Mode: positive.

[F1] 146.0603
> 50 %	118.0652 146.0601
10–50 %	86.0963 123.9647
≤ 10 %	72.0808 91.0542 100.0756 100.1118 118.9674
Composition C9H8NO+; not identified further. Class: Indoles and derivatives. A better scan would help confirm this. Observed at 3.1 min.
Peak assignments: 146.0601 C9H8NO+ (precursor); 118.0652 C8H8N+ (loss of CO); 91.0542 C7H7+ (loss of C2HNO)

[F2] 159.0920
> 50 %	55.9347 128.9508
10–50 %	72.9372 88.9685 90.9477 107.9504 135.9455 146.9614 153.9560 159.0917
Likely inorganic or metal-containing ion. Observed at 3.1 min.

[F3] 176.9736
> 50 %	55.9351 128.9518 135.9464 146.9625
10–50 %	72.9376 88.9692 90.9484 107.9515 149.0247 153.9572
Likely inorganic or metal-containing ion. Observed at 3.1 min.

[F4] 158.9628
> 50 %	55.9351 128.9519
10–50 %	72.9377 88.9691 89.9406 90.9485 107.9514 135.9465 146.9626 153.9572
Likely inorganic or metal-containing ion. Observed at 3.2 min.

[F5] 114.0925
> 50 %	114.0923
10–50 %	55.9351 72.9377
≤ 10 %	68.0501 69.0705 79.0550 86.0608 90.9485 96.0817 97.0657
C6H12NO+; most likely C6H11NO as [M+H]+. No structure assigned. Observed at 3.2 min.

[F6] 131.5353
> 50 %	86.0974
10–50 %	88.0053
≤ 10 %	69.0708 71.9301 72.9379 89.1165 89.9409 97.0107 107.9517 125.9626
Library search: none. No formula scored well. Observed at 3.2 min.

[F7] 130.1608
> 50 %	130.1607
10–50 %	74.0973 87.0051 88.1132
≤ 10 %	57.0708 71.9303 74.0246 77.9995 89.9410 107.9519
Tentative composition C8H20N+. Class: Organonitrogen compounds. A better scan would help confirm this. Observed at 3.2 min.
Peak assignments: 130.1607 C8H20N+ (precursor); 88.1132 C5H14N+ (loss of C3H6); 74.0973 C4H12N+ (loss of C4H8); 57.0708 C4H9+ (loss of C4H11N)

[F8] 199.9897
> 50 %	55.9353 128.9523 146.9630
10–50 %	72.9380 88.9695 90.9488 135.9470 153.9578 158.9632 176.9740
Likely inorganic or metal-containing ion. Observed at 3.2 min.

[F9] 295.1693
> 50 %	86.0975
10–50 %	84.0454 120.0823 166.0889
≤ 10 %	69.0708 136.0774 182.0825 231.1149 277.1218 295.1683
Tentatively CC(=O)NC(CCCCNCc1ccccc1O)C(=O)O or a related isomer (C15H22N2O4, [M+H]+). A better scan would help confirm this. Observed at 3.2 min.
Ranked candidates for C15H22N2O4 [M+H]+: CC(=O)NC(CCCCNCc1ccccc1O)C(=O)O, p=0.40; CC(=O)N(Cc1ccccc1O)C(CCCCN)C(=O)O, p=0.05; none of these, p=0.55
Peak assignments: 295.1683 C15H23N2O4+ (precursor); 231.1149 C13H15N2O2+ (loss of C2H8O2); 182.0825 C9H12NO3+; 136.0774 C8H10NO+; 120.0823 C8H10N+; 86.0975 C5H12N+; 84.0454 C4H6NO+; 69.0708 C5H9+

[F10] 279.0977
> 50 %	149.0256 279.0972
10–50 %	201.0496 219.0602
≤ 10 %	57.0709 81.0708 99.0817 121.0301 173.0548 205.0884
Tentative composition C13H20KO4+. This ion alone may not settle the call. Some main peaks are unassigned, so the spectrum may be mixed. Observed at 3.2 min.

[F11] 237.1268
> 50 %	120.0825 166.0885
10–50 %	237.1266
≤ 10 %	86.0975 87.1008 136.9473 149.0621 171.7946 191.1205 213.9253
C12H17N2O3+; most likely C12H16N2O3 as [M+H]+. No structure assigned. A better scan would help confirm this. Observed at 3.3 min.
Ranked candidates for C12H16N2O3 [M+H]+: Ala-phe, CC(N)C(=O)NC(Cc1ccccc1)C(=O)O, p=0.19; beta-Ala-Phe, NCCC(=O)NC(Cc1ccccc1)C(=O)O, p=0.04; none of these, p=0.77
Peak assignments: 120.0825 C8H10N+; 86.0975 C5H12N+

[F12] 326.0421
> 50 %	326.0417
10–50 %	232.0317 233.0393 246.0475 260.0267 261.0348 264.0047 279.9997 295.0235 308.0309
Tentative composition C11H12N5O3S2+. A better scan would help confirm this. Observed at 3.3 min.

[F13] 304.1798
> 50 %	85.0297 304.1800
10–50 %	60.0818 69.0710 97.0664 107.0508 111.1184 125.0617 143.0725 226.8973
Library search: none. No formula scored well. By mass alone: 125.0617 C7H9O2+, 111.1184 C8H15+, 85.0297 C4H5O2+, 69.0710 C5H9+, 60.0818 C3H10N+. Commonly read as 85.0297 (the acylcarnitine marker), though other structures fit. Observed at 3.3 min.

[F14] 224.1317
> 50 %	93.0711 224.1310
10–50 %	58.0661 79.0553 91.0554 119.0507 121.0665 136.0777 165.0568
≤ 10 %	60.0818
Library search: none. Tentative formulas, best first: C9H22NO3S+, score 0.55. Under C9H22NO3S+: fragments: 165.0568 C6H13O3S+, 136.0777 C5H14NOS+, 93.0711 C7H9+, 91.0554 C7H7+, 79.0553 C6H7+, 60.0818 C3H10N+, 58.0661 C3H8N+. Neutral losses: C3H9N to 165.0568. Observed at 3.3 min.

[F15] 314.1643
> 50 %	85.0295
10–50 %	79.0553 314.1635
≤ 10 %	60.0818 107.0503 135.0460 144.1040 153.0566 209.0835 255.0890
Tentative composition C15H24NO6+. A better scan would help confirm this. Observed at 3.3 min.
Peak assignments: 314.1635 C15H24NO6+ (precursor); 255.0890 C12H15O6+ (loss of C3H9N); 153.0566 C8H9O3+; 135.0460 C8H7O2+; 107.0503 C7H7O+; 85.0295 C4H5O2+; 79.0553 C6H7+; 60.0818 C3H10N+

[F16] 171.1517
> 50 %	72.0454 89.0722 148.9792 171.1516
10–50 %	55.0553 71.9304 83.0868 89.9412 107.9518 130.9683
Tentatively 3-Cyclohexyl-1,1-dimethylurea, CN(C)C(=O)NC1CCCCC1 (C9H18N2O, [M+H]+). Observed at 3.3 min.
Ranked candidates for C9H18N2O [M+H]+: 3-Cyclohexyl-1,1-dimethylurea, CN(C)C(=O)NC1CCCCC1, p=0.59; none of these, p=0.41
Peak assignments: 89.0722 C3H9N2O+ (loss of C6H10); 83.0868 C6H11+ (loss of C3H8N2O); 72.0454 C3H6NO+ (loss of C6H13N); 55.0553 C4H7+

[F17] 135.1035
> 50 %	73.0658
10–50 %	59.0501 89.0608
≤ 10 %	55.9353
Likely 2-(2-Ethoxyethoxy)ethanol, CCOCCOCCO (C6H14O3, [M+H]+). Class: Organooxygen compounds. Observed at 3.4 min.
Ranked candidates for C6H14O3 [M+H]+: 2-(2-Ethoxyethoxy)ethanol, CCOCCOCCO, p=0.80; none of these, p=0.20
Peak assignments: 89.0608 C4H9O2+ (loss of C2H6O); 73.0658 C4H9O+ (piece *CCOCC); 59.0501 C3H7O+ (loss of C3H8O2)

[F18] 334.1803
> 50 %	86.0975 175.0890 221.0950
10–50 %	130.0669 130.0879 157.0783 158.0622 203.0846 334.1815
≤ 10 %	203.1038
Tentative composition C17H24N3O4+. A better scan would help confirm this. Observed at 3.4 min.
Ranked candidates for C17H23N3O4 [M+H]+: CC(C)CC(NC(=O)C(N)CC1C(=O)Nc2ccccc21)C(=O)O, p=0.09; CC(C)CC(N)C(=O)NC(CC1C(=O)Nc2ccccc21)C(=O)O (in silico), p=0.05; none of these, p=0.86
Peak assignments: 221.0950 C16H13O+; 203.1038 C8H15N2O4+; 203.0846 C16H11+; 130.0879 C6H12NO2+; 130.0669 C9H8N+; 86.0975 C5H12N+

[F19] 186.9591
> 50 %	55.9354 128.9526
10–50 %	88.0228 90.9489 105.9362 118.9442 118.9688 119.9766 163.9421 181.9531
Likely inorganic or metal-containing ion. Observed at 3.4 min.

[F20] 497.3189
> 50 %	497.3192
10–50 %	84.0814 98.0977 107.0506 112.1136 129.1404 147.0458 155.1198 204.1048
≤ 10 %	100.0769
C28H41N4O4+; most likely C28H40N4O4 as [M+H]+. No structure assigned. A better scan would help confirm this. Observed at 3.4 min.
Ranked candidates for C28H40N4O4 [M+H]+: O=C1CC(c2ccc(O)cc2)NCCCNCCCCN(C(=O)CCc2ccc(O)cc2)CCCN1 (in silico), p=0.16; none of these, p=0.84
Peak assignments: 155.1198 C8H15N2O+; 147.0458 C9H7O2+; 129.1404 C7H17N2+; 112.1136 C7H14N+; 107.0506 C7H7O+; 100.0769 C5H10NO+; 98.0977 C6H12N+; 84.0814 C5H10N+

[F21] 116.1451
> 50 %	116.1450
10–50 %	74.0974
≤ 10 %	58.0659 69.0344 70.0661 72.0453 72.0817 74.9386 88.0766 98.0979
C7H18N+; most likely C7H17N as [M+H]+. No structure assigned. Class: Organonitrogen compounds. A better scan would help confirm this. Observed at 3.4 min.
Ranked candidates for C7H17N [M+H]+: Butylisopropylamine, CCCCNC(C)C, p=0.16; methanidyl(dipropyl)azanium, [CH2-][NH+](CCC)CCC, p=0.03; none of these, p=0.81
Peak assignments: 116.1450 C7H18N+ (precursor); 74.0974 C4H12N+ (loss of C3H6)

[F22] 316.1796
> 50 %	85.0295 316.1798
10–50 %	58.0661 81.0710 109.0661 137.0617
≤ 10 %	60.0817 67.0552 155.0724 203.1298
C15H26NO6+; most likely C15H25NO6 as [M+H]+. No structure assigned. Observed at 3.4 min.
Peak assignments: 203.1298 C10H19O4+; 137.0617 C8H9O2+; 109.0661 C7H9O+; 85.0295 C4H5O2+; 81.0710 C6H9+; 67.0552 C5H7+; 60.0817 C3H10N+; 58.0661 C3H8N+

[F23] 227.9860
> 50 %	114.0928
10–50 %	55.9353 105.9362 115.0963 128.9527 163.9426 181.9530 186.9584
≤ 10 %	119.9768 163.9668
Likely inorganic or metal-containing ion. Observed at 3.4 min.

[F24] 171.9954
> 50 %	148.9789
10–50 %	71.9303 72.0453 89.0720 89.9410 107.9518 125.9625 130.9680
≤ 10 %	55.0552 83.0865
Likely inorganic or metal-containing ion. Observed at 3.5 min.

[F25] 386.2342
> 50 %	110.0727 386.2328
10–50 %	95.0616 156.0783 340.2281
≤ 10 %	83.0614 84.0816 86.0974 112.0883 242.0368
Tentative composition C18H32N3O6+. Observed at 3.5 min.
Peak assignments: 386.2328 C18H32N3O6+ (precursor); 95.0616 C5H7N2+; 86.0974 C5H12N+; 84.0816 C5H10N+; 83.0614 C4H7N2+

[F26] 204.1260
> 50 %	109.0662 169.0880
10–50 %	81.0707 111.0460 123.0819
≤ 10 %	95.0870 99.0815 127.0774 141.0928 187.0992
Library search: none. No formula scored well. Neutral losses: H2O + NH3 to 169.0880. By mass alone: 141.0928 C8H13O2+, 127.0774 C7H11O2+, 95.0870 C7H11+, 81.0707 C6H9+. Observed at 3.5 min.

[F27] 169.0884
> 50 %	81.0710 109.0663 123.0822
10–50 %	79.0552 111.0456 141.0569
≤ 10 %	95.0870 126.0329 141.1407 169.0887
Tentative composition C9H13O3+. A better scan would help confirm this. Observed at 3.5 min.
Peak assignments: 123.0822 C8H11O+ (loss of CH2O2); 111.0456 C6H7O2+ (loss of C3H6O); 109.0663 C7H9O+ (loss of C2H4O2); 95.0870 C7H11+ (loss of C2H2O3); 81.0710 C6H9+ (loss of C3H4O3); 79.0552 C6H7+ (loss of C3H6O3)

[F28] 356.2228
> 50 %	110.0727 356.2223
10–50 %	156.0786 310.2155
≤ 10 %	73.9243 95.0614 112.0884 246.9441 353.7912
Tentative composition C17H30N3O5+. A better scan would help confirm this. Observed at 3.5 min.
Peak assignments: 356.2223 C17H30N3O5+ (precursor); 310.2155 C16H28N3O3+ (loss of CH2O2); 95.0614 C5H7N2+

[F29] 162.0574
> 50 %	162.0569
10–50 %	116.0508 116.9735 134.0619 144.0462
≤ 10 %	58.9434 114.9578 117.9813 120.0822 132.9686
C6H12NO2S+; most likely C6H11NO2S as [M+H]+. No structure assigned. Observed at 3.6 min.

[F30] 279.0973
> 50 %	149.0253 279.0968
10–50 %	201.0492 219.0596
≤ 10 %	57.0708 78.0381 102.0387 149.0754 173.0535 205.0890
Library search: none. No formula scored well. Neutral losses: C6H6 to 201.0492. By mass alone: 57.0708 C4H9+. Observed at 3.6 min.

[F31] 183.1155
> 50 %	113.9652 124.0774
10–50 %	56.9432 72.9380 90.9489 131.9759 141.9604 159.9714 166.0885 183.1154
Tentative composition C9H15N2O2+. A better scan would help confirm this. Some main peaks are unassigned, so the spectrum may be mixed. Observed at 3.6 min.

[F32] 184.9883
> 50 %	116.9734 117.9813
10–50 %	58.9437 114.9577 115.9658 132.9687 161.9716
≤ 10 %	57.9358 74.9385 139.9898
Likely inorganic or metal-containing ion. Observed at 3.6 min.

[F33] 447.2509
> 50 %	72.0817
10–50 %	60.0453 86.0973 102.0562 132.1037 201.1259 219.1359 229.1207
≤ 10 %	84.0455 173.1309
Tentative composition C19H35N4O8+. A better scan would help confirm this. Observed at 3.6 min.
Peak assignments: 173.1309 C13H17+; 132.1037 C6H14NO2+; 102.0562 C4H8NO2+; 86.0973 C5H12N+; 84.0455 C4H6NO+; 72.0817 C4H10N+; 60.0453 C2H6NO+

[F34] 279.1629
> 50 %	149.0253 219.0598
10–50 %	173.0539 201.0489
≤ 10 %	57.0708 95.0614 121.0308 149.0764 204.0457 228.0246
Tentative composition C16H23O4+. A better scan would help confirm this. Observed at 3.7 min.

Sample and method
Organism: Mus musculus
Acquired on: Q Exactive
Project: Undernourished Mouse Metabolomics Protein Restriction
